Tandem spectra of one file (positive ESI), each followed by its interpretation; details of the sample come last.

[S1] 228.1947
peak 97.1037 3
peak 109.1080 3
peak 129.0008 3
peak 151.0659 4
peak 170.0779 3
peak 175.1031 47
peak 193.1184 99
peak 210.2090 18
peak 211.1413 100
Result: Ion formula probably C13H26NO2+. This scan alone may not settle the call. Much of the strong signal is not assigned to this ion. Retention 10.2 min.

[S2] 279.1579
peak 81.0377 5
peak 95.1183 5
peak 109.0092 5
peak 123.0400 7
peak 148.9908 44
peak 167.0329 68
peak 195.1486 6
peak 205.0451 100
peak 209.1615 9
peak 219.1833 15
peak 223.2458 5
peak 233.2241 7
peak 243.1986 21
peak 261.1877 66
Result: The ion is C16H23O4+. This scan alone may not settle the call. Much of the strong signal is not assigned to this ion. Retention 11.4 min.

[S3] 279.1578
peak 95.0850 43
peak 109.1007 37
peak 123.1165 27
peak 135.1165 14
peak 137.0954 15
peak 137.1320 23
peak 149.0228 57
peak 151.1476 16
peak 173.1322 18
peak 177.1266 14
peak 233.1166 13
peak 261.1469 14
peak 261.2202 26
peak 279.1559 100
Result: Likely formula C16H22O4 ([M+H]+, ion C16H23O4+). Class: Benzene and substituted derivatives. Retention 10.7 min.
Fragment ions: m/z 279.1559 C16H23O4+ precursor | m/z 261.1469 C16H21O3+ (loss of H2O) | m/z 233.1166 C14H17O3+ (loss of C2H6O) | m/z 177.1266 C12H17O+ | m/z 173.1322 C13H17+ | m/z 151.1476 C11H19+ | m/z 149.0228 C8H5O3+ | m/z 137.1320 C10H17+ | m/z 137.0954 C9H13O+ | m/z 135.1165 C10H15+ | m/z 123.1165 C9H15+ | m/z 109.1007 C8H13+ | m/z 95.0850 C7H11+
Chance of each structure for C16H22O4 [M+H]+: Dibutyl phthalate, CCCCOC(=O)c1ccccc1C(=O)OCCCC, p=0.30 | Diisobutyl phthalate, CC(C)COC(=O)c1ccccc1C(=O)OCC(C)C, p=0.10 | MEHP, CCCCC(CC)COC(=O)c1ccccc1C(=O)O, p=0.04 | none of these, p=0.56

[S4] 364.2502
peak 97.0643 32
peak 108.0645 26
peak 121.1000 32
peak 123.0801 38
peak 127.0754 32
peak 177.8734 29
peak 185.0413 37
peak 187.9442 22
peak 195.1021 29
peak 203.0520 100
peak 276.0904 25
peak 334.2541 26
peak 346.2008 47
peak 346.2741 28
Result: Small ions: 127.0754 C7H11O2+, 123.0801 C8H11O+, 97.0643 C6H9O+. Retention 11.2 min.

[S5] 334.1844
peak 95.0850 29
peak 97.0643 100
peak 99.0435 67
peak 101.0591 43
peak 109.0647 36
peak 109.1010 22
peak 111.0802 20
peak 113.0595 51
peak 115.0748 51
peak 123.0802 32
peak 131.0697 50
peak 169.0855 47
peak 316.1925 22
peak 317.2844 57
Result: Ion formula probably C15H28NO7+. This spectrum alone may not be enough to confirm it. Retention 10.8 min.
Fragment ions: m/z 169.0855 C9H13O3+ | m/z 131.0697 C6H11O3+ | m/z 123.0802 C8H11O+ | m/z 115.0748 C6H11O2+ | m/z 113.0595 C6H9O2+ | m/z 111.0802 C7H11O+ | m/z 109.1010 C8H13+ | m/z 109.0647 C7H9O+ | m/z 101.0591 C5H9O2+ | m/z 99.0435 C5H7O2+ | m/z 97.0643 C6H9O+ | m/z 95.0850 C7H11+

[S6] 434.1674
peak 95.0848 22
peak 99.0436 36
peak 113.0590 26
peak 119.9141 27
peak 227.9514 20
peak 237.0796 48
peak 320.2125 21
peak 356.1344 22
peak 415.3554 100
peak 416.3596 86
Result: Ion formula probably C22H26F2N3O2S+. This scan alone may not settle the call. Retention 10.1 min.

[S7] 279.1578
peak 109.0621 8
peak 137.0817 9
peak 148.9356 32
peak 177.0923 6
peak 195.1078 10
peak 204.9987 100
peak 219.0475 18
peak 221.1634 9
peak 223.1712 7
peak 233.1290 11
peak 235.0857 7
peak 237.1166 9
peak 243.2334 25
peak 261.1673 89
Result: The ion is C16H23O4+. This scan alone may not settle the call. Much of the strong signal is not assigned to this ion. Retention 10.0 min.

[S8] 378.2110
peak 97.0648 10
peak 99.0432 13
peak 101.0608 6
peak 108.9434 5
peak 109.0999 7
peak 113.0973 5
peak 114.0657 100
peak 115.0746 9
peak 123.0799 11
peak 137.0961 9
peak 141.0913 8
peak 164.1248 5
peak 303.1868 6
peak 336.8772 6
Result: Ranked ion formulas (unconfirmed): C18H28N5O4+, score 0.17. Small ions: 137.0961 C9H13O+, 123.0799 C8H11O+, 115.0746 C6H11O2+, 114.0657 C4H8N3O+, 99.0432 C5H7O2+, 97.0648 C6H9O+. Retention 10.6 min.

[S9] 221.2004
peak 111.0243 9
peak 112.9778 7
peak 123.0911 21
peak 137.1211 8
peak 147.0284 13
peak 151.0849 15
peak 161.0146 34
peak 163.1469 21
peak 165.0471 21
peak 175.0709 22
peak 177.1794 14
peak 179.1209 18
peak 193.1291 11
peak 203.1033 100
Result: Small ions: 123.0911 C7H11N2+. Retention 10.1 min.

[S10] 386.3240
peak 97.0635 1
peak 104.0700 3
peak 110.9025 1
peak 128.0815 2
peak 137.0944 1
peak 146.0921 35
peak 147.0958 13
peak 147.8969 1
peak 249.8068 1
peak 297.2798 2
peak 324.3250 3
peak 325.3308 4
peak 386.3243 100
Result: Ion formula probably C22H44NO4+. This scan alone may not settle the call. Retention 9.8 min.

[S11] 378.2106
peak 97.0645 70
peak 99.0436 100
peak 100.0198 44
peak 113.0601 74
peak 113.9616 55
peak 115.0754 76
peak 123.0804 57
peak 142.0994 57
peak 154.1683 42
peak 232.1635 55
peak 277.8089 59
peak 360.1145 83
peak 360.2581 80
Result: Ion formula probably C17H32NO8+. This spectrum alone may not be enough to confirm it. Retention 9.9 min.
Fragment ions: m/z 123.0804 C8H11O+ | m/z 115.0754 C6H11O2+ | m/z 113.0601 C6H9O2+ | m/z 99.0436 C5H7O2+ | m/z 97.0645 C6H9O+

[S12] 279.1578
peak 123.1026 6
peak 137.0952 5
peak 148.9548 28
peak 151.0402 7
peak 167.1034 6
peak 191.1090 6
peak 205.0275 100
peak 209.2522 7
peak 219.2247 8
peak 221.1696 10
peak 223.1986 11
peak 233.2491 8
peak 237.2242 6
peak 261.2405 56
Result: The ion is C16H23O4+. This scan alone may not settle the call. Much of the strong signal is not assigned to this ion. Retention 10.2 min.

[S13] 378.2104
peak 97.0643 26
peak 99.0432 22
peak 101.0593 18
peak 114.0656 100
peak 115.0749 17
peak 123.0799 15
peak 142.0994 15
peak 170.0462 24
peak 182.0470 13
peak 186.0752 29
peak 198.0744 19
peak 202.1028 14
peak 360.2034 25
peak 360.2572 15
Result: Ion formula probably C17H32NO8+. This spectrum alone may not be enough to confirm it. Retention 10.8 min.

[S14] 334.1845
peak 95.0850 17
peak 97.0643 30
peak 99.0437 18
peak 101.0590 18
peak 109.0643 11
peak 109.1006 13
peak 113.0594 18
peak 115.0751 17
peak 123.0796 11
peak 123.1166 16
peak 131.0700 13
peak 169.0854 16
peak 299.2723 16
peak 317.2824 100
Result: Likely formula C15H24O7 ([M+NH4]+, ion C15H28NO7+). This scan alone may not settle the call. Retention 10.4 min.
Fragment ions: m/z 169.0854 C9H13O3+ | m/z 131.0700 C6H11O3+ | m/z 123.1166 C9H15+ | m/z 123.0796 C8H11O+ | m/z 115.0751 C6H11O2+ | m/z 113.0594 C6H9O2+ | m/z 109.1006 C8H13+ | m/z 109.0643 C7H9O+ | m/z 101.0590 C5H9O2+ | m/z 99.0437 C5H7O2+ | m/z 97.0643 C6H9O+ | m/z 95.0850 C7H11+

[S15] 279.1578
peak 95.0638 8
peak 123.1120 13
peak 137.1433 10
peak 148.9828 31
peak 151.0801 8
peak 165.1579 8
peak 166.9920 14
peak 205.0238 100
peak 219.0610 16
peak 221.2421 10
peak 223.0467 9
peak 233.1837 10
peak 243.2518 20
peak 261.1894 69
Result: The ion is C16H23O4+. This scan alone may not settle the call. Much of the strong signal is not assigned to this ion. Retention 10.8 min.

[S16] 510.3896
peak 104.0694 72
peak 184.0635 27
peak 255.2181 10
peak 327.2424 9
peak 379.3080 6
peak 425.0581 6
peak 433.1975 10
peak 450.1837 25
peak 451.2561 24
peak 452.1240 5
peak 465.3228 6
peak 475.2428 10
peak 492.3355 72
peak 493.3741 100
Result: Ion formula probably C26H57NO6P+. Much of the strong signal is not assigned to this ion. Retention 9.8 min.

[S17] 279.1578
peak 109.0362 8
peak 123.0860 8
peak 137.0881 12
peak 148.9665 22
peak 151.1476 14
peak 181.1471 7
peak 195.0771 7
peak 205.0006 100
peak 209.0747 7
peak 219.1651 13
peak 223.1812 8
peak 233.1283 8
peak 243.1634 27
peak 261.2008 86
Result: The ion is C16H23O4+. This scan alone may not settle the call. Much of the strong signal is not assigned to this ion. Retention 9.8 min.

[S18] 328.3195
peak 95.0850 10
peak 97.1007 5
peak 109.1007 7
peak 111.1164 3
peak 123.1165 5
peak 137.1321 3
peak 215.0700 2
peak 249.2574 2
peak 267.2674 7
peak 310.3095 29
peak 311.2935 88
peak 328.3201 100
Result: Likely NAE 18:0, CCCCCCCCCCCCCCCCCC(=O)NCCO or a close isomer (C20H41NO2, [M+H]+). Class: Organonitrogen compounds. Retention 10.7 min.
Fragment ions: m/z 328.3201 C20H42NO2+ precursor | m/z 311.2935 C20H39O2+ (loss of NH3) | m/z 310.3095 C20H40NO+ (loss of H2O) | m/z 267.2674 C18H35O+ (loss of C2H7NO) | m/z 123.1165 C9H15+ | m/z 109.1007 C8H13+ | m/z 97.1007 C7H13+ | m/z 95.0850 C7H11+
Chance of each structure for C20H41NO2 [M+H]+: NAE 18:0, CCCCCCCCCCCCCCCCCC(=O)NCCO, p=0.70 | none of these, p=0.30

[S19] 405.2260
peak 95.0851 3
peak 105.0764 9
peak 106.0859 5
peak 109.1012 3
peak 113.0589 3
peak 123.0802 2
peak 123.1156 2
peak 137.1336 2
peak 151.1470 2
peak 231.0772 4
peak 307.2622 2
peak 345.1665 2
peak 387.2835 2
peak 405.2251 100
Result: Small ions: 123.0802 C8H11O+, 113.0589 C6H9O2+, 109.1012 C8H13+, 106.0859 C4H12NO2+, 95.0851 C7H11+. Retention 11.3 min.

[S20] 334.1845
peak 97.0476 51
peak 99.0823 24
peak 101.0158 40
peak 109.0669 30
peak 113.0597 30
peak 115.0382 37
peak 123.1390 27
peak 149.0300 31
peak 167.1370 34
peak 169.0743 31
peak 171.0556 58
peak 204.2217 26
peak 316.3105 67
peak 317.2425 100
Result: The ion is C15H28NO7+. This scan alone may not settle the call. Much of the strong signal is not assigned to this ion. Retention 10.0 min.

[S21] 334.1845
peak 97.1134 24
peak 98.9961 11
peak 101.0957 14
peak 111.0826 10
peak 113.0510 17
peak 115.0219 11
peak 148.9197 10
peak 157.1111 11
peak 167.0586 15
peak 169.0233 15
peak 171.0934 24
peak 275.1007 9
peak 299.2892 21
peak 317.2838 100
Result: Small ions: 101.0957 C6H13O+. Retention 10.4 min.

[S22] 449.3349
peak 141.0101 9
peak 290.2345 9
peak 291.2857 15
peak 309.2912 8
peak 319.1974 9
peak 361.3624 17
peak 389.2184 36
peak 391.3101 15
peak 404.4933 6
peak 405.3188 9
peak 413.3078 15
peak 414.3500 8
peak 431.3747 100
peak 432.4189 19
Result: Ion formula probably C26H45N2O4+. This scan alone may not settle the call. Much of the strong signal is not assigned to this ion. Retention 11.3 min.

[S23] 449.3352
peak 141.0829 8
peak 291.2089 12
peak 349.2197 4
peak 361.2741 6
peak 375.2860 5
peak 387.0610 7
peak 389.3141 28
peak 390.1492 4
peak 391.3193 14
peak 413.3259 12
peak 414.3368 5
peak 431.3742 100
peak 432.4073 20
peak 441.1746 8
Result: Ion formula probably C26H45N2O4+. This scan alone may not settle the call. Much of the strong signal is not assigned to this ion. Retention 11.5 min.

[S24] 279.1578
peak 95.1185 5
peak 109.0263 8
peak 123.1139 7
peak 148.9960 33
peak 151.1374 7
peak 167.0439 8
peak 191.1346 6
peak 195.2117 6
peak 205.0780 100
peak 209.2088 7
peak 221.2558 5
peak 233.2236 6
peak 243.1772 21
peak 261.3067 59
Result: The ion is C16H23O4+. This scan alone may not settle the call. Much of the strong signal is not assigned to this ion. Retention 10.6 min.

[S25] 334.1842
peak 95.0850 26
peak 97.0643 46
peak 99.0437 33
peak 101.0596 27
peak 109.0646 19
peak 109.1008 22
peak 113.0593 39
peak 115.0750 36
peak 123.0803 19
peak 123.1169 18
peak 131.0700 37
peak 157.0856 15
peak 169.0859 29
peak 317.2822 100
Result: Ion formula probably C15H28NO7+. This spectrum alone may not be enough to confirm it. Retention 10.6 min.
Fragment ions: m/z 169.0859 C9H13O3+ | m/z 157.0856 C8H13O3+ | m/z 131.0700 C6H11O3+ | m/z 123.1169 C9H15+ | m/z 123.0803 C8H11O+ | m/z 115.0750 C6H11O2+ | m/z 113.0593 C6H9O2+ | m/z 109.1008 C8H13+ | m/z 109.0646 C7H9O+ | m/z 101.0596 C5H9O2+ | m/z 99.0437 C5H7O2+ | m/z 97.0643 C6H9O+ | m/z 95.0850 C7H11+

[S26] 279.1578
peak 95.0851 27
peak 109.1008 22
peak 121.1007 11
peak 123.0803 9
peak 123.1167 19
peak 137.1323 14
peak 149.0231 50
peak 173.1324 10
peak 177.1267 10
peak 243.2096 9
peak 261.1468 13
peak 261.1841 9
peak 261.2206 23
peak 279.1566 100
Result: Likely formula C16H22O4 ([M+H]+, ion C16H23O4+). Class: Benzene and substituted derivatives. Retention 10.2 min.
Fragment ions: m/z 279.1566 C16H23O4+ precursor | m/z 261.1468 C16H21O3+ (loss of H2O) | m/z 177.1267 C12H17O+ | m/z 173.1324 C13H17+ | m/z 149.0231 C8H5O3+ | m/z 137.1323 C10H17+ | m/z 123.1167 C9H15+ | m/z 123.0803 C8H11O+ | m/z 121.1007 C9H13+ | m/z 109.1008 C8H13+ | m/z 95.0851 C7H11+
Chance of each structure for C16H22O4 [M+H]+: Dibutyl phthalate, CCCCOC(=O)c1ccccc1C(=O)OCCCC, p=0.30 | Diisobutyl phthalate, CC(C)COC(=O)c1ccccc1C(=O)OCC(C)C, p=0.10 | MEHP, CCCCC(CC)COC(=O)c1ccccc1C(=O)O, p=0.04 | none of these, p=0.56

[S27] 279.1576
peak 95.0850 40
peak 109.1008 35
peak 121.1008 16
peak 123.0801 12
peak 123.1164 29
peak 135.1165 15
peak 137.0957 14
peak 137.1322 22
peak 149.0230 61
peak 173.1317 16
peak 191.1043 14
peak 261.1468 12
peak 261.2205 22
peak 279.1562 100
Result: Likely formula C16H22O4 ([M+H]+, ion C16H23O4+). Class: Benzene and substituted derivatives. Retention 11.2 min.
Fragment ions: m/z 279.1562 C16H23O4+ precursor | m/z 261.1468 C16H21O3+ (loss of H2O) | m/z 173.1317 C13H17+ | m/z 149.0230 C8H5O3+ | m/z 137.1322 C10H17+ | m/z 137.0957 C9H13O+ | m/z 135.1165 C10H15+ | m/z 123.1164 C9H15+ | m/z 123.0801 C8H11O+ | m/z 121.1008 C9H13+ | m/z 109.1008 C8H13+ | m/z 95.0850 C7H11+
Chance of each structure for C16H22O4 [M+H]+: Dibutyl phthalate, CCCCOC(=O)c1ccccc1C(=O)OCCCC, p=0.30 | Diisobutyl phthalate, CC(C)COC(=O)c1ccccc1C(=O)OCC(C)C, p=0.10 | MEHP, CCCCC(CC)COC(=O)c1ccccc1C(=O)O, p=0.04 | none of these, p=0.56

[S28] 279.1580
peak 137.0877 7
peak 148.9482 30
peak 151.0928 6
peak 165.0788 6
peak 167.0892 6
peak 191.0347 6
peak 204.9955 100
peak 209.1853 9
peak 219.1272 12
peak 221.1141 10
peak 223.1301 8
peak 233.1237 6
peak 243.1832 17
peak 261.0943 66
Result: The ion is C16H23O4+. This scan alone may not settle the call. Much of the strong signal is not assigned to this ion. Retention 10.4 min.

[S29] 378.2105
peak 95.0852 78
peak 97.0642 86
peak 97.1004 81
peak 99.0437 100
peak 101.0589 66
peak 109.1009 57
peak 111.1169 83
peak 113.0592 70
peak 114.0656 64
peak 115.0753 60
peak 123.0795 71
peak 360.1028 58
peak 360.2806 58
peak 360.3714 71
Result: Ion formula probably C17H32NO8+. This spectrum alone may not be enough to confirm it. Retention 11.5 min.
Fragment ions: m/z 123.0795 C8H11O+ | m/z 115.0753 C6H11O2+ | m/z 113.0592 C6H9O2+ | m/z 111.1169 C8H15+ | m/z 109.1009 C8H13+ | m/z 101.0589 C5H9O2+ | m/z 99.0437 C5H7O2+ | m/z 97.1004 C7H13+ | m/z 97.0642 C6H9O+ | m/z 95.0852 C7H11+

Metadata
Source: Homo sapiens
Acquired on: LTQ Velos ETD
Material: blood plasma
Clinical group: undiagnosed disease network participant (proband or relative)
Method: LC-MS/MS lipidomics positive mode
Title: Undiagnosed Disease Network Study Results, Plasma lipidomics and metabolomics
